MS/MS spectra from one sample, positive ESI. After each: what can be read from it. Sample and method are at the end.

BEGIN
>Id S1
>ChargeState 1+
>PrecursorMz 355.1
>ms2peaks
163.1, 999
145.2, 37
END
The ion is C16H19O9+. A better scan would help confirm this. Observed at 18.3 min. Collision energy 35.

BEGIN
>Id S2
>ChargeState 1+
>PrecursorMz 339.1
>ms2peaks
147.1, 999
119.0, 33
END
Reads as siloxane background ion. A better scan would help confirm this. Observed at 18.4 min. Collision energy 35.

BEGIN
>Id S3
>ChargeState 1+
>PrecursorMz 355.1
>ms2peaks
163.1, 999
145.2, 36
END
The ion is C16H19O9+. A better scan would help confirm this. Observed at 18.4 min. Collision energy 35.

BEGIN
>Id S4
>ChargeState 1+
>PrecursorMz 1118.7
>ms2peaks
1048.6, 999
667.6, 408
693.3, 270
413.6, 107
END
Tentative composition C60H96N9O11+. This ion alone may not settle the call. Observed at 18.4 min. Collision energy 35.

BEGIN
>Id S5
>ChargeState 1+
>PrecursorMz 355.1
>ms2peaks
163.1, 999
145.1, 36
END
The ion is C16H19O9+. A better scan would help confirm this. Observed at 18.4 min. Collision energy 35.

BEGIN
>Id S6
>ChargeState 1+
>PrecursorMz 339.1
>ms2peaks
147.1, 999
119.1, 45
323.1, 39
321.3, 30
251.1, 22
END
Reads as siloxane background ion. A better scan would help confirm this. Observed at 18.4 min. Collision energy 35.

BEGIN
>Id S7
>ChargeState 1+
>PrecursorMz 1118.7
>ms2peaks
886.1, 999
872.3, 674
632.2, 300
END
Tentative composition C60H96N9O11+. This ion alone may not settle the call. Observed at 18.5 min. Collision energy 35.

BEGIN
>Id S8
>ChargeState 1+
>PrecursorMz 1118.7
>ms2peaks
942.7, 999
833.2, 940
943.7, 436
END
Tentative composition C60H96N9O11+. This ion alone may not settle the call. Observed at 18.6 min. Collision energy 35.

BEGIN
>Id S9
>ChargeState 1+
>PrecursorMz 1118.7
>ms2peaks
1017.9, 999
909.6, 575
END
Tentative composition C60H96N9O11+. This ion alone may not settle the call. Observed at 18.6 min. Collision energy 35.

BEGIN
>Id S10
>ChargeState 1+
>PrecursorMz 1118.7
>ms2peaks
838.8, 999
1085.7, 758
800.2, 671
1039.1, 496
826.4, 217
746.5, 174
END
Tentative composition C60H96N9O11+. This ion alone may not settle the call. Observed at 18.8 min. Collision energy 35.

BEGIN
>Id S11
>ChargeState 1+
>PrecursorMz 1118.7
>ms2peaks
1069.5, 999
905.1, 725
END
Tentative composition C60H96N9O11+. This ion alone may not settle the call. Observed at 18.8 min. Collision energy 35.

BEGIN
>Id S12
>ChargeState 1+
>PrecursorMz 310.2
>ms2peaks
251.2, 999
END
Tentatively Sinapine, COc1cc(C=CC(=O)OCC[N+](C)(C)C)cc(OC)c1O (C16H24NO5, [M]+). A better scan would help confirm this. Observed at 19.3 min. Collision energy 35.
Chance of each structure for C16H24NO5 [M]+: Sinapine, COc1cc(C=CC(=O)OCC[N+](C)(C)C)cc(OC)c1O (0.59) | COc1cc(C=CC(=O)OCC[N+](C)(C)C)c(OC)cc1O (0.11) | other (0.30)

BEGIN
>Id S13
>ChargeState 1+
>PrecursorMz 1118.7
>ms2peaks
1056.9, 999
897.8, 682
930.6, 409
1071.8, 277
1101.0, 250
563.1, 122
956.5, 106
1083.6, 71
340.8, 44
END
Tentative composition C60H96N9O11+. This ion alone may not settle the call. Observed at 19.4 min. Collision energy 35.

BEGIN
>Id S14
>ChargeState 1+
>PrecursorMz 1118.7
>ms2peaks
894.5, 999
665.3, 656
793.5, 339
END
Tentative composition C60H96N9O11+. This ion alone may not settle the call. Observed at 19.5 min. Collision energy 35.

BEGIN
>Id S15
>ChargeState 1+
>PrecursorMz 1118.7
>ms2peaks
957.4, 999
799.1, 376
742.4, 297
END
Tentative composition C60H96N9O11+. This ion alone may not settle the call. Observed at 19.6 min. Collision energy 35.

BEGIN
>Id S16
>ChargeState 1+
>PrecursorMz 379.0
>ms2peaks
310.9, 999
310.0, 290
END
Reads as inorganic or metal-containing ion. A better scan would help confirm this. Observed at 19.8 min. Collision energy 35.

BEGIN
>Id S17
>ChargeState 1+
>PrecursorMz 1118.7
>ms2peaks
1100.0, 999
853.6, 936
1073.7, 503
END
Tentative composition C60H96N9O11+. This ion alone may not settle the call. Observed at 19.8 min. Collision energy 35.

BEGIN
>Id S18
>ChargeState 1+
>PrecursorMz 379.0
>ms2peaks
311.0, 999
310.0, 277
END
Reads as inorganic or metal-containing ion. A better scan would help confirm this. Observed at 19.8 min. Collision energy 35.

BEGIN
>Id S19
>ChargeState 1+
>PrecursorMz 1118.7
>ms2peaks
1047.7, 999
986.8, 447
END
Tentative composition C60H96N9O11+. This ion alone may not settle the call. Observed at 19.9 min. Collision energy 35.

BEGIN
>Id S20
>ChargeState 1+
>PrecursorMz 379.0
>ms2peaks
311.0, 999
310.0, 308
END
Reads as inorganic or metal-containing ion. A better scan would help confirm this. Observed at 19.9 min. Collision energy 35.

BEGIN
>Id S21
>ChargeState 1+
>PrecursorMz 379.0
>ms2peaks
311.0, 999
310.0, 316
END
Reads as inorganic or metal-containing ion. A better scan would help confirm this. Observed at 19.9 min. Collision energy 35.

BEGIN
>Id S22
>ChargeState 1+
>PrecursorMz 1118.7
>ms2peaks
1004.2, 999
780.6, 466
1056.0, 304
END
Tentative composition C60H96N9O11+. This ion alone may not settle the call. Observed at 19.9 min. Collision energy 35.

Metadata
Source given for the study: Brassica oleracea var. capitata
Mass spectrometer: LTQ-FT (Thermo Fisher Scientific)
Run details: tissue: leaf; cultivar: Teruyoshi; organism: Brassica oleracea var. capitata
Study: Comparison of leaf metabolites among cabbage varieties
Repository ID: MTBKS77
